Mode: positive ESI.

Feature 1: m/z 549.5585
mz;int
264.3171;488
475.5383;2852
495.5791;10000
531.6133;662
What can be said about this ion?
Ion formula probably C37H73O2+. This scan alone may not settle the call. Some main peaks are unassigned, so the spectrum may be mixed. Retention time: 68.3 min.

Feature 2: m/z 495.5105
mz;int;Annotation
95.0853;5776;C7H11+
97.1009;6753;C7H13+
103.0750;8398;C5H11O2+
107.0851;3403;C8H11+
109.1009;4722;C8H13+
117.0906;2852;C6H13O2+
121.1007;5479;C9H13+
125.0957;3669;C8H13O+
135.1165;5112;C10H15+
139.1112;3887;C9H15O+
149.1320;4485;C11H17+
163.1476;3521;C12H19+
383.1393;8374;
439.2022;10000;
Identity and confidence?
Ion formula probably C33H67O2+. (p = 0.59). Retention time: 68.4 min.

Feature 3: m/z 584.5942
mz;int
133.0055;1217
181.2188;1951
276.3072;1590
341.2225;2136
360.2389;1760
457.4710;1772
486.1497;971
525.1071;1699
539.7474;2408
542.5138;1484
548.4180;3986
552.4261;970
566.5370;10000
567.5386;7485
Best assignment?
Ion formula probably C37H78NO3+. Another ion of the same compound would help confirm this. Retention time: 68.4 min.

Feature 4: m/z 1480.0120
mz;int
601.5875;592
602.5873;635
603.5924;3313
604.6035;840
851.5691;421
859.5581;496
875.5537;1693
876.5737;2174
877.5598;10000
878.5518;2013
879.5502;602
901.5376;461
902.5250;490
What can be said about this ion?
Ion formula probably C81H150NaO17P2+. This scan alone may not settle the call. Some main peaks are unassigned, so the spectrum may be mixed. Retention time: 68.4 min.

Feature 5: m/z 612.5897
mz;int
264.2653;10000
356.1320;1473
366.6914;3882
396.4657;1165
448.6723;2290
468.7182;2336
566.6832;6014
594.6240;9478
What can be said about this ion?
Ion formula probably C38H78NO4+. Retention time: 68.4 min.

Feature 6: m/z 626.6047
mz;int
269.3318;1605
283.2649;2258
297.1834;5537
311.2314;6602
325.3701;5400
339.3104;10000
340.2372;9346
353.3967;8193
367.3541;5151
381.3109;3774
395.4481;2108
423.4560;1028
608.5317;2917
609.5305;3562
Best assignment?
Ion formula probably C39H80NO4+. This scan alone may not settle the call. Retention time: 68.5 min.

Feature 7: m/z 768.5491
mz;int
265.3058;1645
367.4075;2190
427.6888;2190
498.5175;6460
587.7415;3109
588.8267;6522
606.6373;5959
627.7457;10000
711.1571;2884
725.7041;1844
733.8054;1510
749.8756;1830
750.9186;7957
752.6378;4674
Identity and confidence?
The ion is C43H79NO8P+. This scan alone may not settle the call. Retention time: 68.5 min.

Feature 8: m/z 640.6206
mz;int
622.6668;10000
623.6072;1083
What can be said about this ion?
The ion is C40H82NO4+. This scan alone may not settle the call. Some main peaks are unassigned, so the spectrum may be mixed. Retention time: 68.5 min.

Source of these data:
Organism: Mus musculus
Acquired on: LTQ Orbitrap Velos
Preparation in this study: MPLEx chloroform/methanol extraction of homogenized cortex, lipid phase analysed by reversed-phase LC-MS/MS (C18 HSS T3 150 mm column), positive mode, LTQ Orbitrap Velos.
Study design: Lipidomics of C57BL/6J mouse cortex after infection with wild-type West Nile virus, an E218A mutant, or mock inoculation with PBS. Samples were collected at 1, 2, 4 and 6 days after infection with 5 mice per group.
Sample: treatment: West Nile virus E218A mutant; time: 1 days; extract: MPLEx chloroform/methanol, lipid phase; strain: C57BL/6J; method: LC-MS/MS lipidomics, positive mode, C18 150 mm; material: brain cortex
Dataset: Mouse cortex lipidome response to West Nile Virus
